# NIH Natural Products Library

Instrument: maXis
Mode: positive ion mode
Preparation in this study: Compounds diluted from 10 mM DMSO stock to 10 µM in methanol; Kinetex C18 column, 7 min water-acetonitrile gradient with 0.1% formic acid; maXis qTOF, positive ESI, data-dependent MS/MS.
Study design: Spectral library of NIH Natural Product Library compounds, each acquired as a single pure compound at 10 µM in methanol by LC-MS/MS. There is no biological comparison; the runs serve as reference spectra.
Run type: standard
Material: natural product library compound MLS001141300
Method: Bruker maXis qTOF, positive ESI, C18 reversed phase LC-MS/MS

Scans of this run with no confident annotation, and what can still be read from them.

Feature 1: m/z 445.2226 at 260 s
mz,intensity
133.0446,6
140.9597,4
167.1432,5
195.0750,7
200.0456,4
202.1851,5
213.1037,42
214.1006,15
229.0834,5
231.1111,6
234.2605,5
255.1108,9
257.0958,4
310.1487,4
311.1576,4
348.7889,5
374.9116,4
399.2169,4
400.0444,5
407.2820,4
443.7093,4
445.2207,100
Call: Tentative composition C24H30N4NaO3+. This ion alone may not settle the call.
Peak assignments: 167.1432 = C11H19O+ | 213.1037 = C13H13N2O+ | 229.0834 = C12H14NaO3+ | 311.1576 = C22H19N2+ | 399.2169 = C23H28N4NaO+ (CH2O2 lost) | 445.2207 = C24H30N4NaO3+ precursor

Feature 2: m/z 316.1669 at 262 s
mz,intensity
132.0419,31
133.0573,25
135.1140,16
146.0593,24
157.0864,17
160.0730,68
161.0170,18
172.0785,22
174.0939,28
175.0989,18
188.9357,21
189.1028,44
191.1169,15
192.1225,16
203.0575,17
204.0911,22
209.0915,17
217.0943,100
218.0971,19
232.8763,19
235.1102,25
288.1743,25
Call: Neutral losses: CO to 288.1743.

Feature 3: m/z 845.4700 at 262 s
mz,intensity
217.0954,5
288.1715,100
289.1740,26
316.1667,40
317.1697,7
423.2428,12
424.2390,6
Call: Ion C48H61N8O6+, likely [2M+H]+ of C24H30N4O3; structure open. This ion alone may not settle the call.
Peak assignments: 288.1715 = C16H22N3O2+

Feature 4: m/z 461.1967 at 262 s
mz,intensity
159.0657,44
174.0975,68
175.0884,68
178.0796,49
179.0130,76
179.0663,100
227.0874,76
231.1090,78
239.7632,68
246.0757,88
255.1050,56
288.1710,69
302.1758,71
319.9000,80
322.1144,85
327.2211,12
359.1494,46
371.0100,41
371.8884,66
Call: Tentative composition C24H30KN4O3+. This ion alone may not settle the call.
Peak assignments: 227.0874 = C18H11+ | 231.1090 = C8H20KN2O3+ | 255.1050 = C16H15O3+ | 302.1758 = C18H24NO3+ | 327.2211 = C19H27N4O+

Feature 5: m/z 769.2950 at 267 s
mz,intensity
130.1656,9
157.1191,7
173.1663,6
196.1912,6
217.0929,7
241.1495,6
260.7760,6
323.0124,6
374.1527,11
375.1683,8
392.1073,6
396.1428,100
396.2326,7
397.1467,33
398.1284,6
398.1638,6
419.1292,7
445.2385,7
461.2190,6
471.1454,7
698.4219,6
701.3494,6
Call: Ion C40H46N2NaO12+, likely [2M+Na]+ of C20H23NO6; structure open. This ion alone may not settle the call.
Peak assignments: 173.1663 = C9H21N2O+

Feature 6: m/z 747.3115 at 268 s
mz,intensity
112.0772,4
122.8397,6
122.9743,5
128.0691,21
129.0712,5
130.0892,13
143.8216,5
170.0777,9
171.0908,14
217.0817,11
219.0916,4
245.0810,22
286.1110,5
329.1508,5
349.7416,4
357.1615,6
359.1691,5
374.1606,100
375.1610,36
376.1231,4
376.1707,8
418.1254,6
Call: Ion C40H47N2O12+, likely [2M+H]+ of C20H23NO6; structure open. This ion alone may not settle the call.
Peak assignments: 112.0772 = C6H10NO+ | 128.0691 = C6H10NO2+ | 171.0908 = C11H11N2+ | 217.0817 = C8H13N2O5+ | 219.0916 = C15H11N2+ | 245.0810 = C14H13O4+ | 374.1606 = C20H24NO6+ | 376.1707 = C27H22NO+

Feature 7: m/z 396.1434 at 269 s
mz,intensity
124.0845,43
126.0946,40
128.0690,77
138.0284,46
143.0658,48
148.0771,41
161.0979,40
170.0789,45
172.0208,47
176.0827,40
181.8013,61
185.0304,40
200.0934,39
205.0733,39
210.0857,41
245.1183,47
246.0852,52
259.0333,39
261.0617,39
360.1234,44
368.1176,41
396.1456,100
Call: Ion C20H23NNaO6+, likely [M+Na]+ of C20H23NO6; structure open. This ion alone may not settle the call.
Peak assignments: 128.0690 = C4H11NNaO2+ | 148.0771 = C9H10NO+ | 161.0979 = C11H13O+ | 170.0789 = C6H13NNaO3+ | 172.0208 = C4H7NNaO5+ | 200.0934 = C9H14NO4+ | 396.1456 = C20H23NNaO6+ precursor

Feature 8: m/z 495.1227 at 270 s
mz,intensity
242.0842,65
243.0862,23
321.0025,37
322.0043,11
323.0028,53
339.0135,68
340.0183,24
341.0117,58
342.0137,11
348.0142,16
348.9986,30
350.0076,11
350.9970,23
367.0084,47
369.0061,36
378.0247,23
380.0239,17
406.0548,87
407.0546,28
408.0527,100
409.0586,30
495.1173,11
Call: Ranked ion formulas (unconfirmed): C21H23N2O12+ (score 0.32, explains 100%).

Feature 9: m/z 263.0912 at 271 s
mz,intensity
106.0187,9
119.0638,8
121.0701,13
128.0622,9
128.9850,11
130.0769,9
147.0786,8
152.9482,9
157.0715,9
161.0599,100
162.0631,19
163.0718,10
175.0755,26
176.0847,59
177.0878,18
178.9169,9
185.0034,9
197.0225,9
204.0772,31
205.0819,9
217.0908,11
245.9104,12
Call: Ion C14H15O5+, likely [M+H]+ of C14H14O5; structure open.
Ranked candidates for C14H14O5 [M+H]+: Cc1c(C)c2ccc(OCC(=O)O)c(C)c2oc1=O, p=0.38 | 5-(3,4-dimethoxyphenyl)-2-methylfuran-3-carboxylic acid, COc1ccc(-c2cc(C(=O)O)c(C)o2)cc1OC, p=0.04 | not listed, p=0.58
Peak assignments: 161.0599 = C10H9O2+ | 175.0755 = C11H11O2+ (C3H4O3 lost)

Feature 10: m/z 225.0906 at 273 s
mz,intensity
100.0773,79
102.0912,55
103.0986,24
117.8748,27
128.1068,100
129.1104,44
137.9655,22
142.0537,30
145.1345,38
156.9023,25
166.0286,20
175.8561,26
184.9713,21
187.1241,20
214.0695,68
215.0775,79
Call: Neutral losses: SO3 to 145.1345.

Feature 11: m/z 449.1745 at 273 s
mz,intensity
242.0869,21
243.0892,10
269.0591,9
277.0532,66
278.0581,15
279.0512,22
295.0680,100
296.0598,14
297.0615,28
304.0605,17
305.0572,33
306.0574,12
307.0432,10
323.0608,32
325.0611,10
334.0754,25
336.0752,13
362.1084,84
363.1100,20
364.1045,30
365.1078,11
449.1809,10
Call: Ion C25H26ClN4O2+, likely [M+H]+ of C25H25ClN4O2; structure open.
Ranked candidates for C25H25ClN4O2 [M+H]+: O=C(NCCCN1CCOCC1)c1cc2c([nH]c3ccccc32)c(-c2ccccc2Cl)n1, p=0.30 | O=C(NCCCN1CCOCC1)c1cc2c([nH]c3ccccc32)c(-c2cccc(Cl)c2)n1, p=0.30 | not listed, p=0.40
Peak assignments: 277.0532 = C17H10ClN2+ | 296.0598 = C16H11ClN3O+ | 305.0572 = C17H10ClN4+ | 334.0754 = C19H13ClN3O+ | 362.1084 = C21H17ClN3O+ (C4H9NO lost)

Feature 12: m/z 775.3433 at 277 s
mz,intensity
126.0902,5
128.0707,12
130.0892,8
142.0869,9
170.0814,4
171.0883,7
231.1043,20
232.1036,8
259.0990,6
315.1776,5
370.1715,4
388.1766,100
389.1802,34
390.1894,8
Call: Likely CCCc1cc(=O)oc2cc(C)cc(OCC(=O)N3CCC(C(=O)O)CC3)c12 (C21H25NO6, [2M+H]+). This ion alone may not settle the call.
Peak assignments: 126.0902 = C7H12NO+ | 128.0707 = C6H10NO2+ from *N1CCC(C(=O)O)CC1 | 142.0869 = C7H12NO2+ | 170.0814 = C8H12NO3+ from *CC(=O)N1CCC(C(=O)O)CC1 | 259.0990 = C15H15O4+ from *C(=O)COc1cc(C)cc2oc(=O)cc(CCC)c12 | 370.1715 = C14H28NO10+ | 388.1766 = C21H26NO6+

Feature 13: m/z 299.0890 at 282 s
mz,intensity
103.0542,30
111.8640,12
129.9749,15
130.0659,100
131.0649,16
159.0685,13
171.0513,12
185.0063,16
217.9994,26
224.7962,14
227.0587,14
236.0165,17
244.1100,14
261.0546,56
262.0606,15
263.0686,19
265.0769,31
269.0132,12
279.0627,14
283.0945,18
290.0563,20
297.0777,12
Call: Tentative composition C17H15O5+. A better scan would help confirm this. Much of the strong signal is not assigned to this ion.

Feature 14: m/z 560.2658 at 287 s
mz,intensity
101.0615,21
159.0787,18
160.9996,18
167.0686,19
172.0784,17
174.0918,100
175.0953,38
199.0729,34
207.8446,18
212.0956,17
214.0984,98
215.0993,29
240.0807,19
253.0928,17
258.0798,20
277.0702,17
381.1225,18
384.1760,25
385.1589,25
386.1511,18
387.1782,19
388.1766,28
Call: Ranked ion formulas (unconfirmed): C28H43NNaO7S+ (score 0.08, explains 96%).

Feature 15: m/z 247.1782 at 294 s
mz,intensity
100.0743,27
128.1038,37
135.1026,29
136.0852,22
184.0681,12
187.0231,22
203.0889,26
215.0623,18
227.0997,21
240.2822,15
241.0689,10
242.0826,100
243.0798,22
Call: Composition C13H24N2NaO+; not identified further. This ion alone may not settle the call. Much of the strong signal is not assigned to this ion.

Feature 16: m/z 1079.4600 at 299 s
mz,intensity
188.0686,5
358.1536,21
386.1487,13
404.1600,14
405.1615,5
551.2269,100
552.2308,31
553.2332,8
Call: Tentative composition C60H64N8NaO10+. This ion alone may not settle the call. Much of the strong signal is not assigned to this ion.

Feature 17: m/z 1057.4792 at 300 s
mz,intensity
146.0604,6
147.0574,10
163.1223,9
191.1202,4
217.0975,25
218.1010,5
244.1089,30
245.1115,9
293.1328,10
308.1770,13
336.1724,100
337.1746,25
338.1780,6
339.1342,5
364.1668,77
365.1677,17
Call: Tentatively CC(C)CC(NC(=O)C1Cc2c([nH]c3ccccc23)C2c3ccccc3C(=O)N12)C(=O)N1CCCC1C(=O)O or a related isomer (C30H32N4O5, [2M+H]+). This ion alone may not settle the call.
Peak assignments: 146.0604 = C9H8NO+ | 147.0574 = C8H7N2O+ | 163.1223 = C10H15N2+ | 191.1202 = C11H15N2O+ | 244.1089 = C13H14N3O2+ | 308.1770 = C19H22N3O+

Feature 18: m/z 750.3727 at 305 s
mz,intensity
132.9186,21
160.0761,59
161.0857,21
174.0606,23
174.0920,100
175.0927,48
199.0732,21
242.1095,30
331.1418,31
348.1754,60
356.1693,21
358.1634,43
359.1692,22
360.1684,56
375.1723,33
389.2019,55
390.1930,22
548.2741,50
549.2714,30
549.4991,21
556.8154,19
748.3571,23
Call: No annotation.

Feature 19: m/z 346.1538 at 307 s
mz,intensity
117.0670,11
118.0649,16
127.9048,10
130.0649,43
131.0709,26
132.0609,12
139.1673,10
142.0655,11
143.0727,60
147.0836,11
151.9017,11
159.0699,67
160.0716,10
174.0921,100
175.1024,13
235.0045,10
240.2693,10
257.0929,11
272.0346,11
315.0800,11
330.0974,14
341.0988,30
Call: Ion C21H20N3O2+, likely [M+H]+ of C21H19N3O2; structure open.
Ranked candidates for C21H19N3O2 [M+H]+: N-[2-(5-methoxy-1H-indol-3-yl)ethyl]quinoline-2-carboxamide, COc1ccc2[nH]cc(CCNC(=O)c3ccc4ccccc4n3)c2c1, p=0.46 | not listed, p=0.54
Peak assignments: 117.0670 = C4H9N2O2+ | 118.0649 = C8H8N+ | 130.0649 = C9H8N+ | 142.0655 = C10H8N+ | 174.0921 = C11H12NO+

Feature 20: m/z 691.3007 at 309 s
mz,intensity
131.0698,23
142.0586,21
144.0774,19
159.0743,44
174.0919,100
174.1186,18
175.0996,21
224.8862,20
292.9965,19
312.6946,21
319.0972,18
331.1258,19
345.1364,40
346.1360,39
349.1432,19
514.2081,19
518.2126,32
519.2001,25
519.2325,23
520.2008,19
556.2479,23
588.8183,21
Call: Tentative composition C42H39N6O4+. This ion alone may not settle the call.
Peak assignments: 144.0774 = C5H10N3O2+ | 174.0919 = C11H12NO+ | 331.1258 = C24H15N2+ | 346.1360 = C24H16N3+

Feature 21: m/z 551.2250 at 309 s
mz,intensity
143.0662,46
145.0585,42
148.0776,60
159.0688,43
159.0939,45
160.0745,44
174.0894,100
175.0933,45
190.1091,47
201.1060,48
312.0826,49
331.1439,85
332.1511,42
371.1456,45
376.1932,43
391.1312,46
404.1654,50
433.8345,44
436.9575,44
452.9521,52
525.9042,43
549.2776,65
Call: Tentatively CCC(C)C(NC(=O)C1Cc2c([nH]c3ccccc23)C2c3ccccc3C(=O)N12)C(=O)N1CCCC1C(=O)O or a related isomer (C30H32N4O5, [M+Na]+). A better scan would help confirm this.
Ranked candidates for C30H32N4O5 [M+Na]+: CCC(C)C(NC(=O)C1Cc2c([nH]c3ccccc23)C2c3ccccc3C(=O)N12)C(=O)N1CCCC1C(=O)O, p=0.10 | CC(C)CC(NC(=O)C1Cc2c([nH]c3ccccc23)C2c3ccccc3C(=O)N12)C(=O)N1CCCC1C(=O)O, p=0.07 | not listed, p=0.83
Peak assignments: 145.0585 = C3H10N2NaO3+ | 148.0776 = C9H10NO+ | 159.0939 = C10H11N2+ | 190.1091 = C8H16NO4+

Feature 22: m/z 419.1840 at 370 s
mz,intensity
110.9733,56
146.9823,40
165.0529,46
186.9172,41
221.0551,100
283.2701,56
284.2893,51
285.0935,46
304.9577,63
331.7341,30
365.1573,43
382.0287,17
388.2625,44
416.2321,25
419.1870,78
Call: Tentative composition C24H28NaO5+. This ion alone may not settle the call. Much of the strong signal is not assigned to this ion.
